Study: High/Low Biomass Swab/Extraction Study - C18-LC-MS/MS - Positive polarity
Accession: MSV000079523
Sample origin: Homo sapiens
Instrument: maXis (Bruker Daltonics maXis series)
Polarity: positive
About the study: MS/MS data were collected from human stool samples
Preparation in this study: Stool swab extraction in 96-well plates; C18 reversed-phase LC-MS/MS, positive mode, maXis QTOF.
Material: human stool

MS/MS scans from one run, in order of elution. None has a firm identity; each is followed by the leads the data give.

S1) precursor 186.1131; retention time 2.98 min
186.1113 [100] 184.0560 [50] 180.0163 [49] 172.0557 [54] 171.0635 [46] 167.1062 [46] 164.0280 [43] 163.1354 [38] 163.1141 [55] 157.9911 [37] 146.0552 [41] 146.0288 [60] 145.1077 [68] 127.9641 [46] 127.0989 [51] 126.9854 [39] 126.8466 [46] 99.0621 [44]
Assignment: Tentative composition C9H16NO3+. Much of the strong signal is not assigned to this ion.

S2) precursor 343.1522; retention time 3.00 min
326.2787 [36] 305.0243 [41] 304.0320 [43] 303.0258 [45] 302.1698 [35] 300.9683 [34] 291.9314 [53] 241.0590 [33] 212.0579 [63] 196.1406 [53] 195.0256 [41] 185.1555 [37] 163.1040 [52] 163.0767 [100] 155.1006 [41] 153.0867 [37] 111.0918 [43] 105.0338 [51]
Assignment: Tentative composition C20H23O5+. This scan alone may not settle the call. Much of the strong signal is not assigned to this ion.

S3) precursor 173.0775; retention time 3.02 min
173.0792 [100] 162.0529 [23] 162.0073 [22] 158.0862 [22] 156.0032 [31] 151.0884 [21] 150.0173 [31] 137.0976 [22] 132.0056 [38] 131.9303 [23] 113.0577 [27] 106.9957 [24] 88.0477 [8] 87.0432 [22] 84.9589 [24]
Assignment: The ion at 87.0432 would be the monomer if this is a proton-bound dimer. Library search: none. No confident formula.

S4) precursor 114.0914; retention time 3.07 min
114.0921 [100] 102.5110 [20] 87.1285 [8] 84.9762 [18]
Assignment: Tentative composition C6H12NO+. This scan alone may not settle the call.

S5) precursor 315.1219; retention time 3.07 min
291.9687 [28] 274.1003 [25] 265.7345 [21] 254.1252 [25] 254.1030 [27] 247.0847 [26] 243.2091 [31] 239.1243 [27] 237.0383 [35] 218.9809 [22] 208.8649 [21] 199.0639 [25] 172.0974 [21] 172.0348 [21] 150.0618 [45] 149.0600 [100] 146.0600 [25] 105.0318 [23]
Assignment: Tentative composition C18H19O5+. This scan alone may not settle the call. Much of the strong signal is not assigned to this ion.

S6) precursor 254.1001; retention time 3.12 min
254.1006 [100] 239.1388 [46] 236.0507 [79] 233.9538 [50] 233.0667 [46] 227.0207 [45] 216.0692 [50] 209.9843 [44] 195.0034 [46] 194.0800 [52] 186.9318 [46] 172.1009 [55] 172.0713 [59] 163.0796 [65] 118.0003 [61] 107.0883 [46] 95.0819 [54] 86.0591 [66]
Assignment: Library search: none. No confident formula. Losses from the precursor: C2H4O2 to 194.0800. Small ions: 86.0591 C4H8NO+.

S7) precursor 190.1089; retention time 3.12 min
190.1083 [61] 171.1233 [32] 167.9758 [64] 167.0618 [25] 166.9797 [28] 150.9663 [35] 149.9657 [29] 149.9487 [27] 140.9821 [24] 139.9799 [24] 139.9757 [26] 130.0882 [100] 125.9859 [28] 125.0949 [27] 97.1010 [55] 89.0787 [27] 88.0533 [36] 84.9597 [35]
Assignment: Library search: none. No confident formula. Losses from the precursor: C2H4O2 to 130.0882. Small ions: 97.1010 C7H13+.

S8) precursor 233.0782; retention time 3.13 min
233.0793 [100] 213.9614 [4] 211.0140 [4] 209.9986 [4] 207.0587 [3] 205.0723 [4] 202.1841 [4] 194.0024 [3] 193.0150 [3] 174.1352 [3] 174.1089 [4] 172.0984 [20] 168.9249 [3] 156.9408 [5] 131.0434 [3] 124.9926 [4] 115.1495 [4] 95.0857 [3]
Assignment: Tentative composition C11H14NaO4+. Another ion of the same compound would help confirm this.

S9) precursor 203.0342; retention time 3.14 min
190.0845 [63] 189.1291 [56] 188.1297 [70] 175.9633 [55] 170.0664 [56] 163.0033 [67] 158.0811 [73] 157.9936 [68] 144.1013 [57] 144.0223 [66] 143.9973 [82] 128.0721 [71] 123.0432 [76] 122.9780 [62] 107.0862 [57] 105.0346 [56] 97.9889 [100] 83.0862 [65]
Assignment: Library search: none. No confident formula. Small ions: 128.0721 C6H10NO2+.

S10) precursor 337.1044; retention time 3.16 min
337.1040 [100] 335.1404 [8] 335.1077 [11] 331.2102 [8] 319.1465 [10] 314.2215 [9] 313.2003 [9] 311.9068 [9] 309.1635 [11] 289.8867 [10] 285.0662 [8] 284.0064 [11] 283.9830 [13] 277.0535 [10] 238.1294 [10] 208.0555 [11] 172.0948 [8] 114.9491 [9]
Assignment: Tentative composition C18H18NaO5+. Another ion of the same compound would help confirm this.

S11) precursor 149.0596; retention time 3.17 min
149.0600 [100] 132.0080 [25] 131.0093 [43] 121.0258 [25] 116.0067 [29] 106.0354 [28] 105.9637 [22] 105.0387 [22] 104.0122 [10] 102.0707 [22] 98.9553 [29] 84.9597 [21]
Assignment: Tentative composition C9H9O2+. This scan alone may not settle the call. Much of the strong signal is not assigned to this ion.

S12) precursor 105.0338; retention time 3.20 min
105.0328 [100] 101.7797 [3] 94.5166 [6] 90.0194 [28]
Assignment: Tentative composition C7H5O+. This scan alone may not settle the call.

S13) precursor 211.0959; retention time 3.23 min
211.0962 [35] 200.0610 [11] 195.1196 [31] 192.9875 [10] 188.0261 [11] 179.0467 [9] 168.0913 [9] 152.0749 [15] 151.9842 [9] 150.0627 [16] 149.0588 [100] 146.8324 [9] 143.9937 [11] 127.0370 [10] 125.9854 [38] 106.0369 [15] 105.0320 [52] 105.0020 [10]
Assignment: Composition C11H15O4+; not identified further. This scan alone may not settle the call.

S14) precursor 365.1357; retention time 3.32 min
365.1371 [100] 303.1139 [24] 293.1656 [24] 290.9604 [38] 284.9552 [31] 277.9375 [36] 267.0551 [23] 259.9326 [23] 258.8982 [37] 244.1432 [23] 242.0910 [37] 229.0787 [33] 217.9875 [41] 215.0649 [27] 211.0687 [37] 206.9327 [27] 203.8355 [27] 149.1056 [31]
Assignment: Tentative composition C20H22NaO5+. Another ion of the same compound would help confirm this. Much of the strong signal is not assigned to this ion.

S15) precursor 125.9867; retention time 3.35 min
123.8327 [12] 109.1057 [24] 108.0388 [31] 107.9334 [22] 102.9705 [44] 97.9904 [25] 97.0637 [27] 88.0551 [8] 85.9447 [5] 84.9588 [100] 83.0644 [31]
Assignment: Reads as inorganic or metal-containing ion. This scan alone may not settle the call.

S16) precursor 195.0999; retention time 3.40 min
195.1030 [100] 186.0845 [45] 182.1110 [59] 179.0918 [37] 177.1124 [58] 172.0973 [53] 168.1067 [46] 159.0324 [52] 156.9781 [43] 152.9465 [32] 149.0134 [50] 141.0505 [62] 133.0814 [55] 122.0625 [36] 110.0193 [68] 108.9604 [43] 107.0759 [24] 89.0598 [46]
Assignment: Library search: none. No confident formula. Small ions: 89.0598 C4H9O2+.

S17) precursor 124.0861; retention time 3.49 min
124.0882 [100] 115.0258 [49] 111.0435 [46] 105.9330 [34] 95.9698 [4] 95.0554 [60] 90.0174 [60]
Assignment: Tentative composition C6H10N3+. This scan alone may not settle the call.

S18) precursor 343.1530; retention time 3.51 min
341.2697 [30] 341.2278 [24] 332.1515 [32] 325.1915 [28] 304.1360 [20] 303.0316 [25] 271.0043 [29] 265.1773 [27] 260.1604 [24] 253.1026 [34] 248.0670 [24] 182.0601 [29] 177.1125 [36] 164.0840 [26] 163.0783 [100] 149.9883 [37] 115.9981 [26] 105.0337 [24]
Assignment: Tentative composition C20H23O5+. This scan alone may not settle the call. Much of the strong signal is not assigned to this ion.

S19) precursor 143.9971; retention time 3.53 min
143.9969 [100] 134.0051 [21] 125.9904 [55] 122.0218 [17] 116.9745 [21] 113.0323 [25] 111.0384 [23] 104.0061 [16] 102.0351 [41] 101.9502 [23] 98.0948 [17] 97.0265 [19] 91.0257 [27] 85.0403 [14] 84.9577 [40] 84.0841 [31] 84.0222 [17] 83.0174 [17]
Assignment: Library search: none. No confident formula. Losses from the precursor: C3H6 to 101.9502.

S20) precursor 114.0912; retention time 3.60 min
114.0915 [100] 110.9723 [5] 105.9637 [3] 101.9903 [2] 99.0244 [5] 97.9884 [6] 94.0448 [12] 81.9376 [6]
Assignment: Tentative composition C6H12NO+.

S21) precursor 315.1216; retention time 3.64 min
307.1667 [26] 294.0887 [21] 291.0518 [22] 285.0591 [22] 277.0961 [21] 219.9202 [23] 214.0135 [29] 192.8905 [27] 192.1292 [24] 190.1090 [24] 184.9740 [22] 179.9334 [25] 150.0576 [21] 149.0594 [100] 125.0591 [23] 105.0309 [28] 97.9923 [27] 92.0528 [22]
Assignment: Tentative composition C18H19O5+. This scan alone may not settle the call. Much of the strong signal is not assigned to this ion.

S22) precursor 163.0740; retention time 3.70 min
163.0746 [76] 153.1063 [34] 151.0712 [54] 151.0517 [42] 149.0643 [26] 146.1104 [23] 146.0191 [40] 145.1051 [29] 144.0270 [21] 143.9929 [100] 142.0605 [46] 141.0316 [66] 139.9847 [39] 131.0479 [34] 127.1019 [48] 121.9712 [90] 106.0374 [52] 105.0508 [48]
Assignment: Tentative composition C10H11O2+. This scan alone may not settle the call. Much of the strong signal is not assigned to this ion.

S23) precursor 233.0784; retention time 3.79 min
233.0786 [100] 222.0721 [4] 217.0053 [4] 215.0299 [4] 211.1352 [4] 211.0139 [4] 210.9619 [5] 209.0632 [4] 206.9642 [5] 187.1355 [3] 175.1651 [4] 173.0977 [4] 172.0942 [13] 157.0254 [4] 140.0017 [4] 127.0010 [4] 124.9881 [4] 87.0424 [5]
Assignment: Tentative composition C11H14NaO4+. Another ion of the same compound would help confirm this.

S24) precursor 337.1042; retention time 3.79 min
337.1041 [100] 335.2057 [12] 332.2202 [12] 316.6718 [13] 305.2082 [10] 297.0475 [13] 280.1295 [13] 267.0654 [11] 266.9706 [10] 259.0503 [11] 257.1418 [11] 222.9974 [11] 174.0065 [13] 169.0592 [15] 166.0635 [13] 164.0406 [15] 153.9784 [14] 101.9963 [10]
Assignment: Tentative composition C18H18NaO5+. Another ion of the same compound would help confirm this.

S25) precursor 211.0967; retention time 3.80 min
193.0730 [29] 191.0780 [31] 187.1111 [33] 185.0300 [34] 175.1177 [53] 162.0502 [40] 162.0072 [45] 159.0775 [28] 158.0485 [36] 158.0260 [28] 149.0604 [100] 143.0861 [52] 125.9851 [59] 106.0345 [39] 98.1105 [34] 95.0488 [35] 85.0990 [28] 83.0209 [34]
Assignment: Tentative composition C11H15O4+. Much of the strong signal is not assigned to this ion.
